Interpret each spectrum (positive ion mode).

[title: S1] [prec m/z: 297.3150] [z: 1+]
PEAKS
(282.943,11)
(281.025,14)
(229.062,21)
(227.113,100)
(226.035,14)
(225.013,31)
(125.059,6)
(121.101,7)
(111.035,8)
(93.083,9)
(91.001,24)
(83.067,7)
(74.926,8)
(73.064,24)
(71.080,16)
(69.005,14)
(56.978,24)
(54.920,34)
No confident formula. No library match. It comes off at 48.2 min.

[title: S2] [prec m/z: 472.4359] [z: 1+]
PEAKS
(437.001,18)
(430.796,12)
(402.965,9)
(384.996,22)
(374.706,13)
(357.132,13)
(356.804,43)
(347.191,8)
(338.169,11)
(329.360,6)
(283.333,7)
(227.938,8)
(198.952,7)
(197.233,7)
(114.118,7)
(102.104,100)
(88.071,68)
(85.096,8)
Best ion formula, uncertain: C28H58NO4+. Much of the strong signal is not assigned to this ion. It comes off at 48.2 min.

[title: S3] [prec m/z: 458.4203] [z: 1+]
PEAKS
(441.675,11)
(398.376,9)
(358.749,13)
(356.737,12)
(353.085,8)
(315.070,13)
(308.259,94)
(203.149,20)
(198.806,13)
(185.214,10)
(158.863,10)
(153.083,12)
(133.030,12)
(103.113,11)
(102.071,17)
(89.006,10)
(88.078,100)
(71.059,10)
Best ion formula, uncertain: C27H56NO4+. Much of the strong signal is not assigned to this ion. It comes off at 48.2 min.

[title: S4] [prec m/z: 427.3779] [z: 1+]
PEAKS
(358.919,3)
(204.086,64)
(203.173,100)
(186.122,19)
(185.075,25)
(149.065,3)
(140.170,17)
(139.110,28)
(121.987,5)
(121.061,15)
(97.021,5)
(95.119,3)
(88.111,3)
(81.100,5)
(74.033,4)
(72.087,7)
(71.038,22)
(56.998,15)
Composition C26H51O4+; not identified further. This scan alone may not settle the call. Much of the strong signal is not assigned to this ion. It comes off at 48.2 min.

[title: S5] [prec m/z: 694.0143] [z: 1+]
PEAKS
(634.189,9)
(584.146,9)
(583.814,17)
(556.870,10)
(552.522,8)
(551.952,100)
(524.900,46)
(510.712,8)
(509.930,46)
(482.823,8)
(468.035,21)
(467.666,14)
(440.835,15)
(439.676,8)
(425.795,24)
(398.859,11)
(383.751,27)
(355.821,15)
Reads as inorganic or metal-containing ion. It comes off at 48.2 min.

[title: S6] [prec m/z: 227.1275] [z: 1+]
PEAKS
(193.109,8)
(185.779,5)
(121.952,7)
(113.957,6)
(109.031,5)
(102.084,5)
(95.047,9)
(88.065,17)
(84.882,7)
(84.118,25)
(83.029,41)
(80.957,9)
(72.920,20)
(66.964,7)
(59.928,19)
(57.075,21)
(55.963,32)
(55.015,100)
Composition C12H19O4+; not identified further. This scan alone may not settle the call. Much of the strong signal is not assigned to this ion. It comes off at 48.2 min.

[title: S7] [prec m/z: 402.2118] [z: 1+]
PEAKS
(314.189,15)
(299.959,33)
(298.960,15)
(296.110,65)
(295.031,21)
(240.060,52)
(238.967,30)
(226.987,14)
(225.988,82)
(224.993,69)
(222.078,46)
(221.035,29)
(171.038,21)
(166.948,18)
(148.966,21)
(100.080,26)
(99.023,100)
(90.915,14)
Reads as siloxane background ion. This scan alone may not settle the call. It comes off at 48.2 min.

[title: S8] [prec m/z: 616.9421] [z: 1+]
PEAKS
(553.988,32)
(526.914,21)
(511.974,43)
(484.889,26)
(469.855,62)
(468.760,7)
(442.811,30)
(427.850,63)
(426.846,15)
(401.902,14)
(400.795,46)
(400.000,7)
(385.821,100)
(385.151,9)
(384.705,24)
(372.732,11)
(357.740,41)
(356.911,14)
Reads as inorganic or metal-containing ion. It comes off at 48.2 min.

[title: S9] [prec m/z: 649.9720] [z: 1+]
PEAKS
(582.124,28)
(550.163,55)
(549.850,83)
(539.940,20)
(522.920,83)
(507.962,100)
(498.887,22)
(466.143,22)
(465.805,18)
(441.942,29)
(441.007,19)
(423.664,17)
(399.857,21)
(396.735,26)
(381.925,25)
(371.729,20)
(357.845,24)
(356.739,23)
Reads as inorganic or metal-containing ion. It comes off at 48.2 min.

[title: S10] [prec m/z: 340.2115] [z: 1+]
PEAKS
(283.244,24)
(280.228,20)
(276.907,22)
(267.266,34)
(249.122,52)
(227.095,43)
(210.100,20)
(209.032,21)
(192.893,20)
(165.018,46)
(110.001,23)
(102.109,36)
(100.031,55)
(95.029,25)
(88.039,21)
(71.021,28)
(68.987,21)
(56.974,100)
Best ion formula, uncertain: C18H30NO5+. This scan alone may not settle the call. It comes off at 48.2 min.

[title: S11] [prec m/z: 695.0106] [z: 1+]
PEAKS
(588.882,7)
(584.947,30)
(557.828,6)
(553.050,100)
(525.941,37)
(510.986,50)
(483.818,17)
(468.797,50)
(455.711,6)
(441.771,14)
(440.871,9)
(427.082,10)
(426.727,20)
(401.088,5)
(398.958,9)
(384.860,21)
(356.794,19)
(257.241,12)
Reads as inorganic or metal-containing ion. It comes off at 48.2 min.

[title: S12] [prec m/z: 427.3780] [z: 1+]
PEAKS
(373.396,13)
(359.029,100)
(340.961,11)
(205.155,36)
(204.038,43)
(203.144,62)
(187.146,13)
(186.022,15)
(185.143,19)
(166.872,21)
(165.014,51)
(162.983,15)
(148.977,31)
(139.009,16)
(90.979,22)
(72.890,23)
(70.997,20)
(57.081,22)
Composition C26H51O4+; not identified further. This scan alone may not settle the call. Much of the strong signal is not assigned to this ion. It comes off at 48.2 min.

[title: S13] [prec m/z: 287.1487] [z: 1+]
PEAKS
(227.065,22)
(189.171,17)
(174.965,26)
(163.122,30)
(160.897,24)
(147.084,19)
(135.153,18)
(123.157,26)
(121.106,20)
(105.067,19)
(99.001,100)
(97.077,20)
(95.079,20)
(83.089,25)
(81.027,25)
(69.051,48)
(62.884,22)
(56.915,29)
Losses from the precursor: H3PO4 to 189.171. No confident formula. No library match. It comes off at 48.2 min.

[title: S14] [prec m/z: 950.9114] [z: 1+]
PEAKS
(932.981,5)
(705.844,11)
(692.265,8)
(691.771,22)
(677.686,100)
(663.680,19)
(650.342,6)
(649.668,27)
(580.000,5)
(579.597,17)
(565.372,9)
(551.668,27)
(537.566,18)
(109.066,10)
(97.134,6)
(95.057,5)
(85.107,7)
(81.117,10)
Best ion formula, uncertain: C60H120NO6+. It comes off at 48.2 min.

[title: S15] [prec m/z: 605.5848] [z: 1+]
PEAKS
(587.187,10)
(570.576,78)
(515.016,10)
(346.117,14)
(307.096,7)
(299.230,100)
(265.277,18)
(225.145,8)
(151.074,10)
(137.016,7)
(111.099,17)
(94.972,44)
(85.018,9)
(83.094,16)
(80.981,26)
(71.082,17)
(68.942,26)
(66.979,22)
No confident formula. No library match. It comes off at 48.2 min.

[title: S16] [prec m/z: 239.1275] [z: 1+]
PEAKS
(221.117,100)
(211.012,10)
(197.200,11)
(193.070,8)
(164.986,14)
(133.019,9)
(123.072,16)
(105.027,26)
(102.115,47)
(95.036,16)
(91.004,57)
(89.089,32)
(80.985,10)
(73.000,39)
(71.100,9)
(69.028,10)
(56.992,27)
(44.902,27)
Best ion formula, uncertain: C13H19O4+. It comes off at 48.2 min.

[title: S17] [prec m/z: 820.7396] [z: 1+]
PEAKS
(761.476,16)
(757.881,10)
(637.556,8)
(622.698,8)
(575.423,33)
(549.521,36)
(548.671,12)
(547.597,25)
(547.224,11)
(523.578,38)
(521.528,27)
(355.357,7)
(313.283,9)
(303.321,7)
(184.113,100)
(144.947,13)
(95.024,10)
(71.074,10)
Best ion formula, uncertain: C51H98NO6+. It comes off at 48.2 min.

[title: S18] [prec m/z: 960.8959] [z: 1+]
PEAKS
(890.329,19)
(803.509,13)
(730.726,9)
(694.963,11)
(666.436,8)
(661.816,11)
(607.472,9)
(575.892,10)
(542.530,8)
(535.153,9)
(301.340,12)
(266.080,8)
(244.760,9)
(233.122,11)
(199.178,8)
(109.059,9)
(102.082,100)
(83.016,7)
Best ion formula, uncertain: C61H118NO6+. Much of the strong signal is not assigned to this ion. It comes off at 48.2 min.

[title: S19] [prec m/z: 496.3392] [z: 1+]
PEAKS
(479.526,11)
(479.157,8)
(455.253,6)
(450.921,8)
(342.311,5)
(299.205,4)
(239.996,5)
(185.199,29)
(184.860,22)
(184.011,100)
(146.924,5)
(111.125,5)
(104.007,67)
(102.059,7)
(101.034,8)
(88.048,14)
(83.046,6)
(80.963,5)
Composition C24H51NO7P+; not identified further. This scan alone may not settle the call. Much of the strong signal is not assigned to this ion. It comes off at 48.3 min.

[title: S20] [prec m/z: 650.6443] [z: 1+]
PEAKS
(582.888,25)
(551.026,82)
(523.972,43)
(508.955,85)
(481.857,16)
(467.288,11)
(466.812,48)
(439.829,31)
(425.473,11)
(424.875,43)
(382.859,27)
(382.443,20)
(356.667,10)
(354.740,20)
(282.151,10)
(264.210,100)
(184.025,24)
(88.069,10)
Reads as inorganic or metal-containing ion. It comes off at 48.3 min.

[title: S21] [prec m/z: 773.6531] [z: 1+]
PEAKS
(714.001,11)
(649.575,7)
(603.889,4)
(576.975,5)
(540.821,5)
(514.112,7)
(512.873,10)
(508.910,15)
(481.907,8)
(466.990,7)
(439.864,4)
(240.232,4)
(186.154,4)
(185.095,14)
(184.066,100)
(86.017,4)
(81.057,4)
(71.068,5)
Best ion formula, uncertain: C44H90N2O6P+. It comes off at 48.3 min.

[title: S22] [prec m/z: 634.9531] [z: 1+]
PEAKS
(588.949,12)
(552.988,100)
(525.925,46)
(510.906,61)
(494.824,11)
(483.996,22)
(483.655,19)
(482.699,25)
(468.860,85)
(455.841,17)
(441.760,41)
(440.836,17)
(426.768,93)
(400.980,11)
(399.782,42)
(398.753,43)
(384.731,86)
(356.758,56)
Reads as inorganic or metal-containing ion. It comes off at 48.3 min.

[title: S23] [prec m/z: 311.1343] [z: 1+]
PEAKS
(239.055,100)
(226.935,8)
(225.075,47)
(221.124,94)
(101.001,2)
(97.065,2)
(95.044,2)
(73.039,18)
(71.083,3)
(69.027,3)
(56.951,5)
Reads as siloxane background ion. This scan alone may not settle the call. It comes off at 48.3 min.

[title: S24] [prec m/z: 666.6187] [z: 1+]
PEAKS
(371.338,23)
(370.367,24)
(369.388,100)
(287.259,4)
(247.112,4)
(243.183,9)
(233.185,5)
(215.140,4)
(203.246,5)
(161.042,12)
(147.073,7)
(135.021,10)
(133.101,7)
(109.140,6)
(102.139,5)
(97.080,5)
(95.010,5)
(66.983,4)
Composition C45H80NO2+; not identified further. This scan alone may not settle the call. Much of the strong signal is not assigned to this ion. It comes off at 48.3 min.

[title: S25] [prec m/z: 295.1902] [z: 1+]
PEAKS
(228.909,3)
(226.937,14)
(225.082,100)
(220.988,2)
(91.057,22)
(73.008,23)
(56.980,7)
Reads as siloxane background ion. This scan alone may not settle the call. It comes off at 48.3 min.

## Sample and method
Organism or sample type: Homo sapiens
Mass spectrometer: Orbitrap Eclipse
This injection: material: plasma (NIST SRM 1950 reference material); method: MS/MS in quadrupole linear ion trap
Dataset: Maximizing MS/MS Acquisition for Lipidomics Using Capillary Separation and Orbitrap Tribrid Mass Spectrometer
